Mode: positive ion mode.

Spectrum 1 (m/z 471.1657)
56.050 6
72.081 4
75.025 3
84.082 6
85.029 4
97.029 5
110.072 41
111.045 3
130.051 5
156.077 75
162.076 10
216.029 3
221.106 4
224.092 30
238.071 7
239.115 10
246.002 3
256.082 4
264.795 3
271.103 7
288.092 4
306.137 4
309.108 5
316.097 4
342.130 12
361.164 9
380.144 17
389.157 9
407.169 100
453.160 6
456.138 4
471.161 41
Small ions: 156.077 C6H10N3O2+, 130.051 C5H8NO3+, 110.072 C5H8N3+, 84.082 C5H10N+. Commonly read as 110.072 (histidine immonium), though other structures fit. Eluted at 2.8 min.

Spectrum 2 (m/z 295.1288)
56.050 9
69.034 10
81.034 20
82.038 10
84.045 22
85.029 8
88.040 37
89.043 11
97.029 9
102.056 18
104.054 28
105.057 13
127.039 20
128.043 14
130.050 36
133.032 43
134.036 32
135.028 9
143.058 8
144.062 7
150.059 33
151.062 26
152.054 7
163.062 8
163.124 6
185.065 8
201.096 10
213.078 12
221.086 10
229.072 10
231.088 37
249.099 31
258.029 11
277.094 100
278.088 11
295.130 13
Small ions: 163.124 C10H15N2+, 151.062 C6H7N4O+, 130.050 C5H8NO3+, 127.039 C6H7O3+, 102.056 C4H8NO2+, 97.029 C5H5O2+, 88.040 C3H6NO2+, 85.029 C4H5O2+, 84.045 C4H6NO+, 81.034 C5H5O+, 69.034 C4H5O+, 56.050 C3H6N+. Commonly read as 84.045 (glutamate or glutamine fragment), though other structures fit. Eluted at 2.8 min.

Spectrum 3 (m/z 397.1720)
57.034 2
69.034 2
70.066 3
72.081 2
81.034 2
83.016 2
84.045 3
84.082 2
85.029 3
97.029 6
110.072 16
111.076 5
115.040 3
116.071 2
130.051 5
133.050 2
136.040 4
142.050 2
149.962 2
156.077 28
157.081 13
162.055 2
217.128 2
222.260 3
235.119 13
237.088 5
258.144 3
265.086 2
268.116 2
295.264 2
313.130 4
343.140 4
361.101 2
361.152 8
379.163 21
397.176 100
Mass differences fit H2O to 379.163, 2 H2O to 361.152. Small ions: 156.077 C6H10N3O2+, 142.050 C6H8NO3+, 133.050 C5H9O4+, 130.051 C5H8NO3+, 116.071 C5H10NO2+, 115.040 C5H7O3+, 110.072 C5H8N3+, 97.029 C5H5O2+, 85.029 C4H5O2+, 84.082 C5H10N+, 84.045 C4H6NO+, 81.034 C5H5O+, 72.081 C4H10N+, 69.034 C4H5O+. Commonly read as 110.072 (histidine immonium), though other structures fit. Ranked ion formulas (unconfirmed): C17H25N4O7+ 0.15. Eluted at 2.8 min.

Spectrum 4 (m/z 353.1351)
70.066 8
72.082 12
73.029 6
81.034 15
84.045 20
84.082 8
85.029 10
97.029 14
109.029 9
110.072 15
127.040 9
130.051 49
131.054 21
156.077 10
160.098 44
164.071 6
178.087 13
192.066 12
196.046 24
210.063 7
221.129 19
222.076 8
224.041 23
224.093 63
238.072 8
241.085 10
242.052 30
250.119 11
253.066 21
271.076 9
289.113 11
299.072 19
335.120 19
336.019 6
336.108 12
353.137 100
Mass differences fit C5H7NO3 to 224.093. Small ions: 160.098 C7H14NO3+, 156.077 C6H10N3O2+, 130.051 C5H8NO3+, 127.040 C6H7O3+, 110.072 C5H8N3+, 109.029 C6H5O2+, 97.029 C5H5O2+, 85.029 C4H5O2+, 84.082 C5H10N+, 84.045 C4H6NO+, 81.034 C5H5O+, 73.029 C3H5O2+, 72.082 C4H10N+, 70.066 C4H8N+. Commonly read as 110.072 (histidine immonium), 84.045 (glutamate or glutamine fragment), though other structures fit. Ranked ion formulas (unconfirmed): C16H21N2O7+ 0.11. Eluted at 2.8 min.

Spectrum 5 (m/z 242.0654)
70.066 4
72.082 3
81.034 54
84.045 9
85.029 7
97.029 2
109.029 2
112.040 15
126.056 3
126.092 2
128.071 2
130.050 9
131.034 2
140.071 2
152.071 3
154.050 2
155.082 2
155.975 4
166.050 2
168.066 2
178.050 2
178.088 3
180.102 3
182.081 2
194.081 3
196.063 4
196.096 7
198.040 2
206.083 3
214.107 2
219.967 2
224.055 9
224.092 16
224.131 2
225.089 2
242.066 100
Ion C10H12NO6+, likely [M+H]+ of C10H11NO6; structure open. Estimated probability 0.83. Eluted at 2.8 min.
Peak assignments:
  70.066 = C4H8N+
  81.034 = C5H5O+
  84.045 = C4H6NO+
  85.029 = C4H5O2+
  97.029 = C5H5O2+
  109.029 = C6H5O2+
  112.040 = C5H6NO2+
  126.056 = C6H8NO2+
  130.050 = C5H8NO3+
  140.071 = C7H10NO2+
  152.071 = C8H10NO2+ (loss of C2H2O4)
  168.066 = C8H10NO3+ (loss of C2H2O3)
  198.040 = C8H8NO5+ (loss of C2H4O)
  224.055 = C10H10NO5+ (loss of H2O)
  242.066 = C10H12NO6+ (precursor)

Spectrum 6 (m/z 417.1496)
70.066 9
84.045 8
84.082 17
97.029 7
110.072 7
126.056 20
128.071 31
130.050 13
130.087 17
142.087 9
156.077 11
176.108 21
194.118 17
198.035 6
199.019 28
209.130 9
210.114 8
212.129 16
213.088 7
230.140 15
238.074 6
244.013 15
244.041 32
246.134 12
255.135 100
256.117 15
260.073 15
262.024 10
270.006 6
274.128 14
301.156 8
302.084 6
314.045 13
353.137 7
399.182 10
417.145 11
Ion C15H26N2NaO10+, likely [M+Na]+ of C15H26N2O10; structure open. Another ion of the same compound would help confirm this. Estimated probability 0.73. Eluted at 2.8 min.
Peak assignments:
  70.066 = C4H8N+
  84.045 = C4H6NO+
  84.082 = C5H10N+
  97.029 = C5H5O2+
  126.056 = C6H8NO2+
  128.071 = C6H10NO2+
  130.050 = C5H8NO3+
  130.087 = C6H12NO2+
  142.087 = C7H12NO2+
  176.108 = C11H14NO+
  194.118 = C11H16NO2+
  210.114 = C11H16NO3+
  212.129 = C11H18NO3+
  213.088 = C9H13N2O4+
  230.140 = C11H20NO4+
  246.134 = C11H20NO5+
  255.135 = C12H19N2O4+
  256.117 = C10H19NNaO5+
  274.128 = C10H21NNaO6+
  417.145 = C15H26N2NaO10+ (precursor)

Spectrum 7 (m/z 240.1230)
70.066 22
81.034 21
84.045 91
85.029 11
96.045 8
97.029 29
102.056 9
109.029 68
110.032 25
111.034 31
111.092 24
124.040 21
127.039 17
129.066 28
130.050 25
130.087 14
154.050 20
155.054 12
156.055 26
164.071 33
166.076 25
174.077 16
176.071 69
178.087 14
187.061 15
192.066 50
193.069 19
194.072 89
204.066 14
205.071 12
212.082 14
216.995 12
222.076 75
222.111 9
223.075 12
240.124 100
Best ion formula, uncertain: C12H18NO4+. Estimated probability 0.57. Eluted at 2.8 min.
Peak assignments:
  70.066 = C4H8N+
  81.034 = C5H5O+
  84.045 = C4H6NO+
  85.029 = C4H5O2+
  96.045 = C5H6NO+
  97.029 = C5H5O2+
  102.056 = C4H8NO2+
  109.029 = C6H5O2+
  124.040 = C6H6NO2+
  127.039 = C6H7O3+
  130.050 = C5H8NO3+
  130.087 = C6H12NO2+
  154.050 = C7H8NO3+ (loss of C5H10O)
  164.071 = C9H10NO2+ (loss of C3H8O2)
  174.077 = C7H12NO4+ (loss of C5H6)
  176.071 = C10H10NO2+ (loss of C2H8O2)
  178.087 = C10H12NO2+ (loss of C2H6O2)
  192.066 = C10H10NO3+ (loss of C2H8O)
  240.124 = C12H18NO4+ (precursor)

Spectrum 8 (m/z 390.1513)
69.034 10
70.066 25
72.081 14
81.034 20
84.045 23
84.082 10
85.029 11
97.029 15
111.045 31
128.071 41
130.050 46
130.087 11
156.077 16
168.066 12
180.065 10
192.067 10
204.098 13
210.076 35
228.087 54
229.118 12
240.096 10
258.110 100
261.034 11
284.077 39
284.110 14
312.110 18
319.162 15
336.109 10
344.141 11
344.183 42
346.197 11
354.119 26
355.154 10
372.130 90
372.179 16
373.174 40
Mass differences fit C5H8O4 to 258.110. Small ions: 156.077 C6H10N3O2+, 130.087 C6H12NO2+, 130.050 C5H8NO3+, 128.071 C6H10NO2+, 111.045 C6H7O2+, 97.029 C5H5O2+, 85.029 C4H5O2+, 84.082 C5H10N+, 84.045 C4H6NO+, 81.034 C5H5O+, 72.081 C4H10N+, 70.066 C4H8N+, 69.034 C4H5O+. Commonly read as 84.045 (glutamate or glutamine fragment), 70.066 (proline immonium), though other structures fit. Eluted at 2.9 min.

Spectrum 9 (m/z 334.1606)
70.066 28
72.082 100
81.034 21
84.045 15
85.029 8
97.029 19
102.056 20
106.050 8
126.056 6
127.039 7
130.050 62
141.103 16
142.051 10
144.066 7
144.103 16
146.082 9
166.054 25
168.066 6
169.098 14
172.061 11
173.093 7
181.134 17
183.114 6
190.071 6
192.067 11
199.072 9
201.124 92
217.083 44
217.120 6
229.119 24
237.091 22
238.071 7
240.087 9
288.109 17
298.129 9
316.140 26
Small ions: 173.093 C7H13N2O3+, 169.098 C8H13N2O2+, 168.066 C8H10NO3+, 146.082 C6H12NO3+, 144.103 C7H14NO2+, 144.066 C6H10NO3+, 142.051 C6H8NO3+, 141.103 C7H13N2O+, 130.050 C5H8NO3+, 127.039 C6H7O3+, 126.056 C6H8NO2+, 106.050 C3H8NO3+, 102.056 C4H8NO2+, 97.029 C5H5O2+, 85.029 C4H5O2+, 84.045 C4H6NO+, 81.034 C5H5O+, 72.082 C4H10N+, 70.066 C4H8N+. Commonly read as 84.045 (glutamate or glutamine fragment), 70.066 (proline immonium), though other structures fit. Eluted at 2.9 min.

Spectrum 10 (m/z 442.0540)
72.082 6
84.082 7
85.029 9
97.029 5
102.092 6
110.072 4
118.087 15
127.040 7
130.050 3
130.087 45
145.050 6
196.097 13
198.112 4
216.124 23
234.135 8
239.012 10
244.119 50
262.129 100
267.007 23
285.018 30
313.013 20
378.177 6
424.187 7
Mass differences fit C5H7NO3 to 313.013. Small ions: 145.050 C6H9O4+, 130.087 C6H12NO2+, 127.040 C6H7O3+, 118.087 C5H12NO2+, 102.092 C5H12NO+, 85.029 C4H5O2+, 84.082 C5H10N+, 72.082 C4H10N+. Eluted at 2.9 min.

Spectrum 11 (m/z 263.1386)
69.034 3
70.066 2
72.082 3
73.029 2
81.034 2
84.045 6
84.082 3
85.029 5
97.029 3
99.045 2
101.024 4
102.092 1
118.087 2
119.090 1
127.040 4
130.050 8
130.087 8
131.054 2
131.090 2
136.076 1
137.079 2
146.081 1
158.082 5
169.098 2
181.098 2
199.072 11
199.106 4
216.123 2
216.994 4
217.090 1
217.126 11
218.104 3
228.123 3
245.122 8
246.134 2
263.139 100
Best ion formula, uncertain: C14H19N2O3+. May be an in-source fragment. Estimated probability 0.55. Eluted at 2.9 min.
Peak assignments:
  69.034 = C4H5O+
  70.066 = C4H8N+
  72.082 = C4H10N+
  73.029 = C3H5O2+
  81.034 = C5H5O+
  84.045 = C4H6NO+
  84.082 = C5H10N+
  85.029 = C4H5O2+
  97.029 = C5H5O2+
  99.045 = C5H7O2+
  101.024 = C4H5O3+
  102.092 = C5H12NO+
  118.087 = C5H12NO2+
  127.040 = C6H7O3+
  130.050 = C5H8NO3+
  130.087 = C6H12NO2+
  136.076 = C8H10NO+
  146.081 = C6H12NO3+
  158.082 = C7H12NO3+
  169.098 = C8H13N2O2+ (loss of C6H6O)
  181.098 = C9H13N2O2+ (loss of C5H6O)
  263.139 = C14H19N2O3+ (precursor)

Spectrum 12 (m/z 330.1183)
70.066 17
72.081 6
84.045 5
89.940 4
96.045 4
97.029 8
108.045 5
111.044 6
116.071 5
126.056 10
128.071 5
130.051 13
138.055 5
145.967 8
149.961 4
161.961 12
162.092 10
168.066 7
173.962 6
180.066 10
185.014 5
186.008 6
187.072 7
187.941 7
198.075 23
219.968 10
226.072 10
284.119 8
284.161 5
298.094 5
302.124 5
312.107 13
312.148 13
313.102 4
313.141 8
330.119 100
Best ion formula, uncertain: C14H20NO8+. Estimated probability 0.72. Eluted at 2.9 min.
Peak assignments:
  70.066 = C4H8N+
  72.081 = C4H10N+
  84.045 = C4H6NO+
  96.045 = C5H6NO+
  97.029 = C5H5O2+
  108.045 = C6H6NO+
  111.044 = C6H7O2+
  116.071 = C5H10NO2+
  126.056 = C6H8NO2+
  128.071 = C6H10NO2+
  130.051 = C5H8NO3+
  138.055 = C7H8NO2+
  162.092 = C10H12NO+
  168.066 = C8H10NO3+
  180.066 = C9H10NO3+
  226.072 = C10H12NO5+
  298.094 = C13H16NO7+ (loss of CH4O)
  302.124 = C13H20NO7+ (loss of CO)
  330.119 = C14H20NO8+ (precursor)

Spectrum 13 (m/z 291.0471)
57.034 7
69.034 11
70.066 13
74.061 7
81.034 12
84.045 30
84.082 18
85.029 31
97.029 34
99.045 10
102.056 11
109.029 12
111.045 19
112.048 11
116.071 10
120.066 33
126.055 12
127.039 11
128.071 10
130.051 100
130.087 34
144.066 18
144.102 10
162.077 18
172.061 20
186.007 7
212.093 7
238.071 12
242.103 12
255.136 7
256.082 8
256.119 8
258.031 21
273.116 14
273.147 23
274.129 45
Small ions: 130.051 C5H8NO3+, 127.039 C6H7O3+, 111.045 C6H7O2+, 109.029 C6H5O2+, 102.056 C4H8NO2+, 99.045 C5H7O2+, 97.029 C5H5O2+, 85.029 C4H5O2+, 84.082 C5H10N+, 84.045 C4H6NO+, 81.034 C5H5O+, 74.061 C3H8NO+, 70.066 C4H8N+, 69.034 C4H5O+, 57.034 C3H5O+. Commonly read as 84.082 (lysine or pipecolate immonium), 84.045 (glutamate or glutamine fragment), though other structures fit. Eluted at 2.9 min.

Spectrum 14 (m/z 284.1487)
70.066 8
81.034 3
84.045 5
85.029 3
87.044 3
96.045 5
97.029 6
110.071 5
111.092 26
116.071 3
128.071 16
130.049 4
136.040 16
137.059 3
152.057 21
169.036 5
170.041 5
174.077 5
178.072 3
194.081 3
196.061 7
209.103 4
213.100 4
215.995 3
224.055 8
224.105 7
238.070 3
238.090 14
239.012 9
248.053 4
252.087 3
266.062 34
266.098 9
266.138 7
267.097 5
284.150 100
Mass differences fit H2O to 266.138. Small ions: 128.071 C6H10NO2+, 116.071 C5H10NO2+, 111.092 C6H11N2+, 97.029 C5H5O2+, 96.045 C5H6NO+, 87.044 C4H7O2+, 85.029 C4H5O2+, 84.045 C4H6NO+, 81.034 C5H5O+. Eluted at 2.9 min.

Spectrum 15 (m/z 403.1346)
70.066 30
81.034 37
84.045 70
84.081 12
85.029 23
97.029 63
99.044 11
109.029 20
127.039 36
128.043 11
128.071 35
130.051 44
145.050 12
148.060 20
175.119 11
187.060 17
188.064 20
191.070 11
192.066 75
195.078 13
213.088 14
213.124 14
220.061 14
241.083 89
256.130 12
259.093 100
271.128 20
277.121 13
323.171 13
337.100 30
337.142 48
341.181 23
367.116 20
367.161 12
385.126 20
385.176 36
Mass differences fit H2O to 385.126, 2 H2O to 367.116, C6H10O5 to 241.083. Ranked ion formulas (unconfirmed): C16H23N2O10+ 0.82. Top candidate: [M+H]+ of C16H22N2O10. If C16H23N2O10+: assigned ions: 385.126 C16H21N2O9+, 367.116 C16H19N2O8+, 259.093 C10H15N2O6+, 241.083 C10H13N2O5+, 220.061 C11H10NO4+, 213.124 C10H17N2O3+, 213.088 C9H13N2O4+, 195.078 C9H11N2O3+, 192.066 C10H10NO3+, 191.070 C11H11O3+, 187.060 C8H11O5+, 148.060 C5H10NO4+, 145.050 C6H9O4+, 130.051 C5H8NO3+, 128.071 C6H10NO2+, 127.039 C6H7O3+, 109.029 C6H5O2+, 99.044 C5H7O2+, 97.029 C5H5O2+, 85.029 C4H5O2+, 84.081 C5H10N+, 84.045 C4H6NO+, 81.034 C5H5O+, 70.066 C4H8N+. Eluted at 2.9 min.

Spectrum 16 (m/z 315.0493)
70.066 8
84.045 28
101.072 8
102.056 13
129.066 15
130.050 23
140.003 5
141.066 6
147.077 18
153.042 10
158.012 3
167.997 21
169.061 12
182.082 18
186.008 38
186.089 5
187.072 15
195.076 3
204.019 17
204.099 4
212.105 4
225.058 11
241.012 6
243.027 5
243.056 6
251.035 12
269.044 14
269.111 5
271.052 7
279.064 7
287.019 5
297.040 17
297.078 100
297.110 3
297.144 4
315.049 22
Likely metal adduct ion. Estimated probability 0.54. Eluted at 2.9 min.

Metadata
Source given for the study: cereal vinegar sediment (food)
Mass spectrometer: Q Exactive HF-X
Extract: 80% methanol
Material: cereal vinegar sediment
Method: positive mode, HSS T3, Q Exactive HF-X
Dataset: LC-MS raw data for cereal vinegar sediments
